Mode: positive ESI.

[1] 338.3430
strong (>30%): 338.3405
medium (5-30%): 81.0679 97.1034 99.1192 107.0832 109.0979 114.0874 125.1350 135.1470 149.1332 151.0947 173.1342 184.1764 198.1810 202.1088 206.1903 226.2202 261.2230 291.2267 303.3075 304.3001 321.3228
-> Best ion formula, uncertain: C22H44NO+. A better scan would help confirm this. Much of the strong signal is not assigned to this ion. tR 12.0 min.

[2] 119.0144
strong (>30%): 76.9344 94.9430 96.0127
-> Reads as inorganic or metal-containing ion. tR 12.7 min.

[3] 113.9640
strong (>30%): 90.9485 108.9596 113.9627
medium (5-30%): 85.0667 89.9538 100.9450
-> Reads as iron adduct ion (FeC2H4NO+). A better scan would help confirm this. tR 11.0 min.

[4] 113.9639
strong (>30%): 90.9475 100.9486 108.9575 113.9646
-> Reads as iron adduct ion (FeC2H4NO+). A better scan would help confirm this. tR 11.5 min.

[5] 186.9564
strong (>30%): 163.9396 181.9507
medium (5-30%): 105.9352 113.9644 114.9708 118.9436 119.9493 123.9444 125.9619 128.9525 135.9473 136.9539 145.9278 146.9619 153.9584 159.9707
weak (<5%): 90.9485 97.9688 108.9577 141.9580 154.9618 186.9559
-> Reads as inorganic or metal-containing ion. tR 11.1 min.

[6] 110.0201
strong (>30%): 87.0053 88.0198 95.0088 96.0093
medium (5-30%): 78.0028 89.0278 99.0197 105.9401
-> Reads as magnesium adduct ion (MgC2H4N3O+). A better scan would help confirm this. tR 12.7 min.

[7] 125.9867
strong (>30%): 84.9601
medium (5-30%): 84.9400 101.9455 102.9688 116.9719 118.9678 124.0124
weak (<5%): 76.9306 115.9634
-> Reads as inorganic or metal-containing ion. tR 12.9 min.

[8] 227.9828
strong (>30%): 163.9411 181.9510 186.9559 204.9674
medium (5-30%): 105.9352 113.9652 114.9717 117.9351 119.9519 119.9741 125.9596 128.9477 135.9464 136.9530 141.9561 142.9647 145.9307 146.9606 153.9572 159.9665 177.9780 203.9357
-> Reads as inorganic or metal-containing ion. tR 11.2 min.

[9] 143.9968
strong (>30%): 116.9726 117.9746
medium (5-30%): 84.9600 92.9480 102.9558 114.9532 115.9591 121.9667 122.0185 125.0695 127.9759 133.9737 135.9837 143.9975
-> Reads as inorganic or metal-containing ion. tR 12.9 min.

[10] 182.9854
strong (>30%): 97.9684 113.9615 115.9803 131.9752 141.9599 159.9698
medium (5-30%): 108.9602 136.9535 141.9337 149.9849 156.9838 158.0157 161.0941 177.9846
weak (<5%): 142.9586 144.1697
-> Reads as inorganic or metal-containing ion. tR 11.4 min.

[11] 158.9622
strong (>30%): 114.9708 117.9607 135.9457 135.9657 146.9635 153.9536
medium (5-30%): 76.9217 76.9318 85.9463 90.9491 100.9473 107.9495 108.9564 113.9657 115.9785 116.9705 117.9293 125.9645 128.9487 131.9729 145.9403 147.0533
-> Reads as inorganic or metal-containing ion. tR 12.8 min.

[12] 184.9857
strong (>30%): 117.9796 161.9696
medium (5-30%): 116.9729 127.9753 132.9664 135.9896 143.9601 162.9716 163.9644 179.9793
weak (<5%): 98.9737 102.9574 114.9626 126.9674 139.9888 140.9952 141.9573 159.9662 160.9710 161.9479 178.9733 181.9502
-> Reads as inorganic or metal-containing ion. tR 12.8 min.

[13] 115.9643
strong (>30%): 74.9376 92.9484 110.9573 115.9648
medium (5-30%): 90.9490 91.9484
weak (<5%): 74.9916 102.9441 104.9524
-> Reads as inorganic or metal-containing ion. tR 12.8 min.

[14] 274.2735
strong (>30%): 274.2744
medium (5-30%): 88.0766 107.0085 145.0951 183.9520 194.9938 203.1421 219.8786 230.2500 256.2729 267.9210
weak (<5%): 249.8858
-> Best ion formula, uncertain: C16H36NO2+. tR 12.1 min.

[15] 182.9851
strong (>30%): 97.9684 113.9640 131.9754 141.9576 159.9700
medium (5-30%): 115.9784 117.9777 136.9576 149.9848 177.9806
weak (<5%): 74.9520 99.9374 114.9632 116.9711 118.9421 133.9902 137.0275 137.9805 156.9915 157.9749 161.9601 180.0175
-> Reads as inorganic or metal-containing ion. tR 12.9 min.

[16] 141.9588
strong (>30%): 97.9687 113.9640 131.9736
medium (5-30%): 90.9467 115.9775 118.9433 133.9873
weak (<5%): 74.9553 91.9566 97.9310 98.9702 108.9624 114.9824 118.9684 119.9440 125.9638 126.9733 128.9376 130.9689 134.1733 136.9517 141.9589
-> Reads as inorganic or metal-containing ion. tR 11.0 min.

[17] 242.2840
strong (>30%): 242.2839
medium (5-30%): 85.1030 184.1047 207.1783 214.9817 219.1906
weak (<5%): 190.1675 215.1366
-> Composition C16H36N+; not identified further. tR 11.7 min.

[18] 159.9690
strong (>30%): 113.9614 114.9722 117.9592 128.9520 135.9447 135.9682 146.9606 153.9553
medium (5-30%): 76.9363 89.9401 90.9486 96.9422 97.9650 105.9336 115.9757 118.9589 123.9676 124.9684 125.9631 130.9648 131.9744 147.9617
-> Reads as inorganic or metal-containing ion. tR 12.9 min.

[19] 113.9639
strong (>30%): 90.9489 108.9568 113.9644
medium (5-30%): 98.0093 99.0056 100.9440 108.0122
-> Reads as inorganic or metal-containing ion. tR 12.7 min.

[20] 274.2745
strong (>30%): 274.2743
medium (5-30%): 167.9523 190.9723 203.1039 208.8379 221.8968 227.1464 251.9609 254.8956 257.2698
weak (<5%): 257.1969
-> Best ion formula, uncertain: C16H36NO2+. tR 11.6 min.

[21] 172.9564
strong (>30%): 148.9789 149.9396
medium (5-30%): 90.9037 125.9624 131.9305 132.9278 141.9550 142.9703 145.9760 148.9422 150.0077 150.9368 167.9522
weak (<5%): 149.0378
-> Reads as inorganic or metal-containing ion. A better scan would help confirm this. tR 11.2 min.

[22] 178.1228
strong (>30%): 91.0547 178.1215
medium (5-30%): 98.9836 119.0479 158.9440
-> Composition C11H16NO+; not identified further. A better scan would help confirm this. tR 12.3 min.
Peaks: 91.0547 C7H7+ (loss of C4H9NO); 178.1215 C11H16NO+ precursor

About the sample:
MS platform: maXis
Run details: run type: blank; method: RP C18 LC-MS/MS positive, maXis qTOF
Data set: AMG 500 antibiotics 09222016
MassIVE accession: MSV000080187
